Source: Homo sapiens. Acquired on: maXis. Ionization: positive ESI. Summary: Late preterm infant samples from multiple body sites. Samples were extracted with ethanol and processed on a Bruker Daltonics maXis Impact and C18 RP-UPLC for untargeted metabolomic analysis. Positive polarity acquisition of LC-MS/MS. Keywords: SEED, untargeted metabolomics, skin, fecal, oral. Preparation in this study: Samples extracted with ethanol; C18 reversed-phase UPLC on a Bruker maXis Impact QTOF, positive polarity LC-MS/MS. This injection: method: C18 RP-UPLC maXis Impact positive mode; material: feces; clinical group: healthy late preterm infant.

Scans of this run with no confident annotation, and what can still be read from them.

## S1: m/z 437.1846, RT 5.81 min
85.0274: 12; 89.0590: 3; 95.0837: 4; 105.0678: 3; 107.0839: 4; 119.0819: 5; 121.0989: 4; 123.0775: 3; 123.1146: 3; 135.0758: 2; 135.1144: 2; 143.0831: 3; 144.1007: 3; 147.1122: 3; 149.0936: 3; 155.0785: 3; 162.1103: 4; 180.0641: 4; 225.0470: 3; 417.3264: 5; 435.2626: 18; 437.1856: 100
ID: Best ion formula, uncertain: C22H29O9+. The call may need more than this one scan.

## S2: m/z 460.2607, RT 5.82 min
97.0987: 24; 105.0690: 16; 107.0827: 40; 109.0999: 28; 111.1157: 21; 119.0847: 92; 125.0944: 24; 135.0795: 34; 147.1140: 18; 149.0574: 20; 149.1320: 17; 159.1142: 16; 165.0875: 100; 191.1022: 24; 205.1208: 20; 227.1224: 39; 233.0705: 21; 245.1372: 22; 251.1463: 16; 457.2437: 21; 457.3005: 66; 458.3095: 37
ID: Fragments with one fitting formula: 111.1157 C8H15+.

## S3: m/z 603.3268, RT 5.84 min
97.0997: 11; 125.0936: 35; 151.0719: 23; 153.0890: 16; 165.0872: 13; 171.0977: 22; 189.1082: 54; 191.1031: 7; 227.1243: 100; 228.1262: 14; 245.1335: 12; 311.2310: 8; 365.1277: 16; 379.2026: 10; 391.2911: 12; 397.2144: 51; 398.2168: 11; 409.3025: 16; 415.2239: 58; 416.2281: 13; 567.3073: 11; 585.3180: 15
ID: Best ion formula, uncertain: C30H49O12+. The selected precursor is its M+2 isotope peak.

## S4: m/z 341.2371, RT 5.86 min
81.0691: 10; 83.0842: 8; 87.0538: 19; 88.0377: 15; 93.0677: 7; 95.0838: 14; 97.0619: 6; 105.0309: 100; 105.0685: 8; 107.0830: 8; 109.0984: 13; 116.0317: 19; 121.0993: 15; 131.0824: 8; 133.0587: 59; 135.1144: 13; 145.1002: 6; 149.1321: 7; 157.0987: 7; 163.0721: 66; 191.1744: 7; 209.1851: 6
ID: Fragments with one fitting formula: 83.0842 C6H11+.

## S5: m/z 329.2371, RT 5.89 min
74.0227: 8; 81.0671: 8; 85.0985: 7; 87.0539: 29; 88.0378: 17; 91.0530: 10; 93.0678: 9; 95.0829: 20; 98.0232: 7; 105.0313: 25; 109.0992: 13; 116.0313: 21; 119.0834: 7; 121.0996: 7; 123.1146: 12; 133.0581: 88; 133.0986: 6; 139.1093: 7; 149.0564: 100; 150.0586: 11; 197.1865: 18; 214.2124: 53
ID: Fragments with one fitting formula: 88.0378 C3H6NO2+, 87.0539 C3H7N2O+, 74.0227 C2H4NO2+.

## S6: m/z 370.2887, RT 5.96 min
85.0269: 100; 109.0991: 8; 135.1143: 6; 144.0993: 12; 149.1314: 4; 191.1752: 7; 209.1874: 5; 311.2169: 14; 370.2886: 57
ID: Formula candidates: C20H40N3OS+, score 0.10. Neutral losses: C3H9N to 311.2169.

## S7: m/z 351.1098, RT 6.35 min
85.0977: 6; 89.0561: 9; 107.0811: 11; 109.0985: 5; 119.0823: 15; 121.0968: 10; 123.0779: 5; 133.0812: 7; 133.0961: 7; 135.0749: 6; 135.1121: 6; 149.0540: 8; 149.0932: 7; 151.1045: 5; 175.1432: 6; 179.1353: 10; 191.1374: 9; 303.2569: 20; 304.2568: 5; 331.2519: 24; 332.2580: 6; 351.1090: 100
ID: Fragments with one fitting formula: 135.1121 C5H15N2O2+, 133.0961 C5H13N2O2+.

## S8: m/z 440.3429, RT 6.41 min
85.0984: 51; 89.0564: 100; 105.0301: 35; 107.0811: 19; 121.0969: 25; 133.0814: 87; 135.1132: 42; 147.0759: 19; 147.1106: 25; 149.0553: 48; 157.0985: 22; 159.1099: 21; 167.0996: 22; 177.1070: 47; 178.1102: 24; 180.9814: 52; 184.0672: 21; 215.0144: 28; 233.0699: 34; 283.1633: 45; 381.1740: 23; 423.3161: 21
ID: Neutral losses: NH3 to 423.3161. Fragments with one fitting formula: 147.0759 C5H11N2O3+.

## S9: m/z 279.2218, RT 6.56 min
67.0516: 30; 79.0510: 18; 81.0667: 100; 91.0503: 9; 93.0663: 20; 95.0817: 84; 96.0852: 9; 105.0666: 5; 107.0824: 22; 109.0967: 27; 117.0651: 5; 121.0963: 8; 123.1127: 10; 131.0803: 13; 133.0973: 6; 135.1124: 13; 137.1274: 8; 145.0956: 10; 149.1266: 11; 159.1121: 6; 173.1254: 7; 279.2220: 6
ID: No annotation.

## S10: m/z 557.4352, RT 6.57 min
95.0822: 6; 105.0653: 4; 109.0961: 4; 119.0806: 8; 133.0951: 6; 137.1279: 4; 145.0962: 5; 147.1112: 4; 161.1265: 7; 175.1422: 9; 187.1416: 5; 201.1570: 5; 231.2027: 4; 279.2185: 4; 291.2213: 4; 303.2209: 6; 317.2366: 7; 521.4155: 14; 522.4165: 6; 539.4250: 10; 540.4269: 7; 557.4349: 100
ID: Neutral losses: H2O to 539.4250, 2 H2O to 521.4155. Fragments with one fitting formula: 145.0962 C6H13N2O2+, 119.0806 C4H11N2O2+.

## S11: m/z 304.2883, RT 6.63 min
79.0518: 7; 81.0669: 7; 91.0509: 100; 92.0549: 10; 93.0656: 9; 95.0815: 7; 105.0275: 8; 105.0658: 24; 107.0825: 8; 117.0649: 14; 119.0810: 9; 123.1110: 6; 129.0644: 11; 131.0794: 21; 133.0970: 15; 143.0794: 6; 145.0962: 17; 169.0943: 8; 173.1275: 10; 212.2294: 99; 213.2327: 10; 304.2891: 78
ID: Unknown.

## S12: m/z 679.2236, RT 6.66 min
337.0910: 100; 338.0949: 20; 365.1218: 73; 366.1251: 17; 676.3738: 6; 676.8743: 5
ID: Formula candidates: C32H39O16+, score 0.56. Top candidate: [M+H]+ of C32H38O16.

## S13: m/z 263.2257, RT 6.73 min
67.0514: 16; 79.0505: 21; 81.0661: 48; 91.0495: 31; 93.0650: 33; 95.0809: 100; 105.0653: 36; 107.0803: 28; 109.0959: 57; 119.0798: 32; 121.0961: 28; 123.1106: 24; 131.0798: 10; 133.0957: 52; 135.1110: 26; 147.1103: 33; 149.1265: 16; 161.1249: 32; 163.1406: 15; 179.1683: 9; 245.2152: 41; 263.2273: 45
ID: Neutral losses: H2O to 245.2152.

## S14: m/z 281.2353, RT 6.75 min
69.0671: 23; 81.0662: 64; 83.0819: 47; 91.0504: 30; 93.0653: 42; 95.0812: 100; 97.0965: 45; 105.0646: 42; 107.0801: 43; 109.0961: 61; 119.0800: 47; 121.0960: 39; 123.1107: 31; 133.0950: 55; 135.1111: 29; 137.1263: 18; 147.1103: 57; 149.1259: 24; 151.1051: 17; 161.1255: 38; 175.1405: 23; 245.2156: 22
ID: Neutral losses: 2 H2O to 245.2156.

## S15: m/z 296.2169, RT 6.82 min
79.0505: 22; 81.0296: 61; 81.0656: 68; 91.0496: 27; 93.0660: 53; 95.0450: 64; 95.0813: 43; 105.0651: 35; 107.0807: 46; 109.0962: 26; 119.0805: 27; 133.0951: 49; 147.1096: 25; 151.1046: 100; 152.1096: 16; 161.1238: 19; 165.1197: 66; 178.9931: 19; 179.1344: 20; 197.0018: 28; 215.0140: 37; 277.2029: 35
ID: Fragments with one fitting formula: 119.0805 C4H11N2O2+, 107.0807 C3H11N2O2+.
